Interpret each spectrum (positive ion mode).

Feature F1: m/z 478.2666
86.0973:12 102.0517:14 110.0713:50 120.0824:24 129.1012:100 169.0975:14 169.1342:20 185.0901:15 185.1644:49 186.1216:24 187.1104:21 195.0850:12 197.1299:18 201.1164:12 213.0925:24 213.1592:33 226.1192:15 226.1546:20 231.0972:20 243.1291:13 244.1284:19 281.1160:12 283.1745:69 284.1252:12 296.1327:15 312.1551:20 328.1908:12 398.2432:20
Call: Tentative composition C23H36N5O6+. The call may need more than this one scan. Observed at 204 s.
Ranked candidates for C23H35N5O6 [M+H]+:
- CC(C)C(NC(=O)C(NC(=O)C(Cc1ccccc1)NC(=O)C(N)CC(N)=O)C(C)C)C(=O)O (in silico) 0.12
- something else 0.88
Fragment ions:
- m/z 86.0973 C5H12N+
- m/z 110.0713 C5H8N3+
- m/z 129.1012 C6H13N2O+
- m/z 169.0975 C8H13N2O2+
- m/z 169.1342 C9H17N2O+
- m/z 185.1644 C10H21N2O+
- m/z 186.1216 C8H16N3O2+
- m/z 187.1104 C13H15O+
- m/z 195.0850 C7H15O6+
- m/z 213.1592 C11H21N2O2+
- m/z 226.1192 C10H16N3O3+
- m/z 226.1546 C11H20N3O2+
- m/z 231.0972 C9H15N2O5+
- m/z 243.1291 C6H19N4O6+
- m/z 244.1284 C10H18N3O4+
- m/z 283.1745 C13H23N4O3+
- m/z 296.1327 C12H18N5O4+
- m/z 312.1551 C14H22N3O5+
- m/z 328.1908 C20H26NO3+

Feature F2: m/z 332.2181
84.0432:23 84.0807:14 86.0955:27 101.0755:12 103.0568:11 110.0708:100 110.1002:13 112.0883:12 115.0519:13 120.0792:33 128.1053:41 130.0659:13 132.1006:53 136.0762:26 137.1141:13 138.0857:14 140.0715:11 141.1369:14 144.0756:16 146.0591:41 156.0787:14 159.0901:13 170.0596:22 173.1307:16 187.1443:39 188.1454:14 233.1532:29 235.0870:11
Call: Tentative composition C15H30N3O5+. A better scan would help confirm this. Observed at 186 s.
Ranked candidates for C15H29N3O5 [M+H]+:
- Ser-Leu-Leu, CC(C)CC(NC(=O)C(CC(C)C)NC(=O)C(N)CO)C(=O)O 0.05
- Ser-Leu-Ile, CCC(C)C(NC(=O)C(CC(C)C)NC(=O)C(N)CO)C(=O)O 0.03
- Ser-Ile-Ile, CCC(C)C(NC(=O)C(NC(=O)C(N)CO)C(C)CC)C(=O)O 0.03
- something else 0.89
Fragment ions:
- m/z 84.0432 C4H6NO+
- m/z 84.0807 C5H10N+
- m/z 86.0955 C5H12N+
- m/z 110.0708 C5H8N3+
- m/z 120.0792 C8H10N+
- m/z 128.1053 C7H14NO+
- m/z 130.0659 C9H8N+
- m/z 132.1006 C6H14NO2+
- m/z 136.0762 C8H10NO+
- m/z 138.0857 C3H12N3O3+
- m/z 140.0715 C7H10NO2+
- m/z 141.1369 C8H17N2+
- m/z 144.0756 C5H10N3O2+
- m/z 146.0591 C9H8NO+
- m/z 159.0901 C10H11N2+
- m/z 170.0596 C11H8NO+
- m/z 173.1307 C13H17+
- m/z 187.1443 C9H19N2O2+

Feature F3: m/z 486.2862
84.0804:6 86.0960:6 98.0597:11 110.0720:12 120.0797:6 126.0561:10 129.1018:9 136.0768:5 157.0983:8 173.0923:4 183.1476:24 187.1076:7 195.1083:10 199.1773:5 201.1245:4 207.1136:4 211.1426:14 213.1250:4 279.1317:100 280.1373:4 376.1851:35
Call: Fragments with one fitting formula: 86.0960 C5H12N+, 84.0804 C5H10N+. Formula: undetermined. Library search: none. Observed at 195 s.

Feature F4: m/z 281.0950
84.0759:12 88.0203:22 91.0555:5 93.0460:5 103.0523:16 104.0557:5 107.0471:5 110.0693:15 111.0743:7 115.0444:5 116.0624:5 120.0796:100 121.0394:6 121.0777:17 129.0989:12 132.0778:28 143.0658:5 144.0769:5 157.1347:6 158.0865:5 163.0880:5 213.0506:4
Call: Tentatively 3-phenyl-2-(1,3-thiazolidine-4-carbonylamino)propanoic acid, O=C(O)C(Cc1ccccc1)NC(=O)C1CSCN1 or a related isomer (C13H16N2O3S, [M+H]+). A better scan would help confirm this. Observed at 189 s.
Ranked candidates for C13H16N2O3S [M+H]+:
- 3-phenyl-2-(1,3-thiazolidine-4-carbonylamino)propanoic acid, O=C(O)C(Cc1ccccc1)NC(=O)C1CSCN1 0.67
- something else 0.33
Fragment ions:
- m/z 88.0203 C3H6NS+
- m/z 120.0796 C8H10N+
- m/z 121.0394 C6H5N2O+

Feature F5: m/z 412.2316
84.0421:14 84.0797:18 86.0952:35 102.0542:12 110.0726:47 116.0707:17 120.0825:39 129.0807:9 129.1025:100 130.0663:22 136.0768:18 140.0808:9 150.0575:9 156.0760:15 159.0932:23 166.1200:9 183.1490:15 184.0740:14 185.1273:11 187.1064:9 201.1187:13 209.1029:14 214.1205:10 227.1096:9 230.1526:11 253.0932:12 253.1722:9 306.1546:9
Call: Fragments with one fitting formula: 116.0707 C5H10NO2+, 102.0542 C4H8NO2+, 86.0952 C5H12N+, 84.0797 C5H10N+. Formula: undetermined. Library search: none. Observed at 199 s.

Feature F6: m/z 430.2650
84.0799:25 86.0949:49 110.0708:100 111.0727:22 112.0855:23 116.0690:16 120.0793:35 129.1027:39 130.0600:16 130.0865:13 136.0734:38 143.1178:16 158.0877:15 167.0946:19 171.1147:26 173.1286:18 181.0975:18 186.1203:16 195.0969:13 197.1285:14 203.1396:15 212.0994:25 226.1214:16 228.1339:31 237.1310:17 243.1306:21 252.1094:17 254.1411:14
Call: Fragments with one fitting formula: 116.0690 C5H10NO2+, 86.0949 C5H12N+, 84.0799 C5H10N+. Formula: undetermined. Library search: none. Observed at 188 s.

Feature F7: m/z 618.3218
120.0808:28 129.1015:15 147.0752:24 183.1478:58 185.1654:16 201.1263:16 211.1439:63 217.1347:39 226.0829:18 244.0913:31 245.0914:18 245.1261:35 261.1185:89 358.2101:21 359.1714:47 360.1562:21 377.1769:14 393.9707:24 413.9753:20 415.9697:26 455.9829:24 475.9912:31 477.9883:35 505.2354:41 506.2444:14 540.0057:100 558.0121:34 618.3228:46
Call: Likely formula C29H43N7O8 ([M+H]+, ion C29H44N7O8+). Observed at 202 s.
Ranked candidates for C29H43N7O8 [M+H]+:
- CCC(C)C(N)C(=O)N1CCCC1C(=O)NC(Cc1ccccc1)C(=O)NC(CC(N)=O)C(=O)NC(CCC(N)=O)C(=O)O (in silico) 0.11
- something else 0.89
Fragment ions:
- m/z 120.0808 C8H10N+
- m/z 129.1015 C6H13N2O+
- m/z 147.0752 C5H11N2O3+
- m/z 183.1478 C10H19N2O+
- m/z 185.1654 C10H21N2O+
- m/z 201.1263 C14H17O+
- m/z 211.1439 C11H19N2O2+
- m/z 217.1347 C13H17N2O+
- m/z 245.0914 C13H13N2O3+
- m/z 261.1185 C9H17N4O5+
- m/z 360.1562 C18H22N3O5+
- m/z 505.2354 C23H33N6O7+
- m/z 506.2444 C25H36N3O8+
- m/z 618.3228 C29H44N7O8+ (precursor)

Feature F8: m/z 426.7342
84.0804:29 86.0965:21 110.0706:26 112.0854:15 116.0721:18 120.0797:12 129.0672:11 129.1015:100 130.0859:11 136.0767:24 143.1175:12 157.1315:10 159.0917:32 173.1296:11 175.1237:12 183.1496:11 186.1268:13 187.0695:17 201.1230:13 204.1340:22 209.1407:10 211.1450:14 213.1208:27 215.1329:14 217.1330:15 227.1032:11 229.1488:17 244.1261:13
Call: Fragments with one fitting formula: 86.0965 C5H12N+, 84.0804 C5H10N+. Formula: undetermined. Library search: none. Observed at 191 s.

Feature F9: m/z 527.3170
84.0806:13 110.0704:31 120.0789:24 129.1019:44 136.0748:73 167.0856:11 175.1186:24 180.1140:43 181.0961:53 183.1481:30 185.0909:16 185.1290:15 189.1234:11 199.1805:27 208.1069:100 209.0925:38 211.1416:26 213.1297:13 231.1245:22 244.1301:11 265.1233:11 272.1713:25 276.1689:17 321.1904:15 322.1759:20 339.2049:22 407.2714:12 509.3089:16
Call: Tentative composition C24H43N6O7+. The call may need more than this one scan. Observed at 190 s.
Fragment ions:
- m/z 84.0806 C5H10N+
- m/z 110.0704 C5H8N3+
- m/z 129.1019 C6H13N2O+
- m/z 136.0748 C8H10NO+
- m/z 167.0856 C13H11+
- m/z 175.1186 C6H15N4O2+
- m/z 181.0961 C9H13N2O2+
- m/z 183.1481 C10H19N2O+
- m/z 185.0909 C8H13N2O3+
- m/z 185.1290 C9H17N2O2+
- m/z 189.1234 C8H17N2O3+
- m/z 199.1805 C11H23N2O+
- m/z 208.1069 C10H14N3O2+
- m/z 209.0925 C10H13N2O3+
- m/z 231.1245 C12H15N4O+
- m/z 272.1713 C11H22N5O3+
- m/z 276.1689 C15H22N3O2+
- m/z 322.1759 C16H24N3O4+
- m/z 407.2714 C19H39N2O7+
- m/z 509.3089 C24H41N6O6+ (H2O lost)

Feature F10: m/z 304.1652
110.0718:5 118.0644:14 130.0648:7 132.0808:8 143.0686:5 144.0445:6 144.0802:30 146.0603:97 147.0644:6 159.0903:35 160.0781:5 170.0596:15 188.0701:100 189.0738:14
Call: Tentatively Val-trp, CC(C)C(N)C(=O)NC(Cc1c[nH]c2ccccc12)C(=O)O or a related isomer (C16H21N3O3, [M+H]+). Observed at 191 s.
Ranked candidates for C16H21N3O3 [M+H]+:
- Val-trp, CC(C)C(N)C(=O)NC(Cc1c[nH]c2ccccc12)C(=O)O 0.61
- 2-(2-aminopentanoylamino)-3-(1H-indol-3-yl)propanoic acid, CCCC(N)C(=O)NC(Cc1c[nH]c2ccccc12)C(=O)O 0.07
- tryptophylvaline, CC(C)C(NC(=O)C(N)Cc1c[nH]c2ccccc12)C(=O)O 0.04
- something else 0.28
Fragment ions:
- m/z 110.0718 C5H8N3+
- m/z 118.0644 C8H8N+
- m/z 130.0648 C9H8N+
- m/z 132.0808 C9H10N+
- m/z 144.0445 C9H6NO+
- m/z 144.0802 C10H10N+
- m/z 146.0603 C9H8NO+
- m/z 159.0903 C10H11N2+
- m/z 170.0596 C11H8NO+
- m/z 188.0701 C11H10NO2+

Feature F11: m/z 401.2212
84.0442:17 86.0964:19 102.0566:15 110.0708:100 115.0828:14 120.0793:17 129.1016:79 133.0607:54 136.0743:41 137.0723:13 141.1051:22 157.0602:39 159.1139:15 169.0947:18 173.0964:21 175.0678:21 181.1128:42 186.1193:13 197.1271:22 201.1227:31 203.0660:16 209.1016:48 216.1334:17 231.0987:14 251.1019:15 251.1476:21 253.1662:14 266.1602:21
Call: Fragments with one fitting formula: 86.0964 C5H12N+, 84.0442 C4H6NO+. Formula: undetermined. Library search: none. Observed at 184 s.

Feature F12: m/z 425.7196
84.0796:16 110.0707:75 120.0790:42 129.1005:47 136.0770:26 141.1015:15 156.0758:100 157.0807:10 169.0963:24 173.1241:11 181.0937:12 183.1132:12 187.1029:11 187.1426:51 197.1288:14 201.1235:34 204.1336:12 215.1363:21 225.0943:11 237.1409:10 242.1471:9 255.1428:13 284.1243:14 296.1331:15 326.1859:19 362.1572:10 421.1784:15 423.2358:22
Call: Fragments with one fitting formula: 84.0796 C5H10N+. Formula: undetermined. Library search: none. Observed at 197 s.

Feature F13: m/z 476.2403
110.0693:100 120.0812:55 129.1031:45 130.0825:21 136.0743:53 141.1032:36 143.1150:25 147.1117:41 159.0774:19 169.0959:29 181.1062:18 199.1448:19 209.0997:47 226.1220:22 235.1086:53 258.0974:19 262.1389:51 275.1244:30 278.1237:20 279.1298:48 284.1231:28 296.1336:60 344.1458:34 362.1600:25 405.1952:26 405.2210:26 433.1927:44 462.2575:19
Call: Fragments with one fitting formula: 147.1117 C6H15N2O2+, 141.1032 C7H13N2O+, 129.1031 C6H13N2O+, 120.0812 C8H10N+. Formula: undetermined. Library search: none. Observed at 190 s.

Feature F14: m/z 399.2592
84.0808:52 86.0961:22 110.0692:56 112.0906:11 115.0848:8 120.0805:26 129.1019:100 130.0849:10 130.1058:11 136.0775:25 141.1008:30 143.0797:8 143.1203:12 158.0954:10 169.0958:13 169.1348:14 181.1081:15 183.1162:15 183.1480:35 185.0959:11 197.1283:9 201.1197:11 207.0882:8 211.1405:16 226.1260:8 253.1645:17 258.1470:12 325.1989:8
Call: Fragments with one fitting formula: 120.0805 C8H10N+, 115.0848 C5H11N2O+, 86.0961 C5H12N+, 84.0808 C5H10N+. Formula: undetermined. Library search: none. Observed at 191 s.

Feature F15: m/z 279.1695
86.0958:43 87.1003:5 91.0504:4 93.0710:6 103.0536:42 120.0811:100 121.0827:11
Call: Tentatively 2-[[(2S)-2-amino-3-phenylpropanoyl]amino]hexanoic acid, CCCCC(NC(=O)C(N)Cc1ccccc1)C(=O)O or a related isomer (C15H22N2O3, [M+H]+). A better scan would help confirm this. Observed at 198 s.
Fragment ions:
- m/z 86.0958 C5H12N+
- m/z 91.0504 C2H7N2O2+
- m/z 93.0710 C7H9+
- m/z 103.0536 C8H7+
- m/z 120.0811 C8H10N+

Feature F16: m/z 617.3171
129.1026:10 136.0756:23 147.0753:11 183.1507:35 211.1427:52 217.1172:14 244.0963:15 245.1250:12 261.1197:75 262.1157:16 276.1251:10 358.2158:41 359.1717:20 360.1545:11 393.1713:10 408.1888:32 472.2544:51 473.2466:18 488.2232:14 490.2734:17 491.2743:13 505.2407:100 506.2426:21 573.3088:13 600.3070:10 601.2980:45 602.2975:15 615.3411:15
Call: Fragments with one fitting formula: 147.0753 C5H11N2O3+. Formula: undetermined. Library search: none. Observed at 200 s.

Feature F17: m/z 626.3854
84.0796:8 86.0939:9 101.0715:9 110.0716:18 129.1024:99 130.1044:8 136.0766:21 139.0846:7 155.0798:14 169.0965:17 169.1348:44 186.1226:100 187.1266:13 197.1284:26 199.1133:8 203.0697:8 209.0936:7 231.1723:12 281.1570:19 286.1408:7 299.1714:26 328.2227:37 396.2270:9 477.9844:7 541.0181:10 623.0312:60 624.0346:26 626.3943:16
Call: Likely formula C29H51N7O8 ([M+H]+, ion C29H52N7O8+). Observed at 201 s.
Fragment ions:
- m/z 84.0796 C5H10N+
- m/z 101.0715 C4H9N2O+
- m/z 110.0716 C5H8N3+
- m/z 129.1024 C6H13N2O+
- m/z 136.0766 C8H10NO+
- m/z 169.0965 C8H13N2O2+
- m/z 186.1226 C8H16N3O2+
- m/z 197.1284 C10H17N2O2+
- m/z 203.0697 C12H11O3+

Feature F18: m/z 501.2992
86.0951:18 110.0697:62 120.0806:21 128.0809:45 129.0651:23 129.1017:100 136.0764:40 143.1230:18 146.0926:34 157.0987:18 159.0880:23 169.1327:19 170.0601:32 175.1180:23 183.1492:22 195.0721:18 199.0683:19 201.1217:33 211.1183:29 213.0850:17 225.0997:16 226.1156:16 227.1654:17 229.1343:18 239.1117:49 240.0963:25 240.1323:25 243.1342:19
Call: Likely formula C22H40N6O7 ([M+H]+, ion C22H41N6O7+). A better scan would help confirm this. Observed at 203 s.
Fragment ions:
- m/z 86.0951 C5H12N+
- m/z 110.0697 C5H8N3+
- m/z 120.0806 C8H10N+
- m/z 128.0809 C5H10N3O+
- m/z 129.0651 C5H9N2O2+
- m/z 129.1017 C6H13N2O+
- m/z 136.0764 C8H10NO+
- m/z 146.0926 C5H12N3O2+
- m/z 159.0880 C5H11N4O2+
- m/z 169.1327 C9H17N2O+
- m/z 170.0601 C11H8NO+
- m/z 175.1180 C6H15N4O2+
- m/z 183.1492 C10H19N2O+
- m/z 195.0721 C4H11N4O5+
- m/z 201.1217 C9H17N2O3+
- m/z 227.1654 C13H23O3+
- m/z 229.1343 C14H17N2O+
- m/z 240.0963 C10H14N3O4+

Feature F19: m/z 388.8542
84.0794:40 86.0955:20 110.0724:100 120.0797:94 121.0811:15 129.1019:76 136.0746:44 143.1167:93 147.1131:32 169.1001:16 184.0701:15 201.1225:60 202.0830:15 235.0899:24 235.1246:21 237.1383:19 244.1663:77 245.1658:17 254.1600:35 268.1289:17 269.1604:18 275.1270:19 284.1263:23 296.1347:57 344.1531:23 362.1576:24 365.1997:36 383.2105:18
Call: Fragments with one fitting formula: 86.0955 C5H12N+, 84.0794 C5H10N+. Formula: undetermined. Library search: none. Observed at 185 s.

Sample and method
Species: Mus musculus
Acquired on: maXis
This injection: treatment: gavage of Taurocholic acid; extract: methanol-water (7:3); health: healthy; material: stomach; method: C18 reverse phase, ESI positive, maXis Impact HD; background: antibiotic treated (ampicillin, vancomycin, neomycin, metronidazole)
Data set: Antibiotic Mice All Tissue
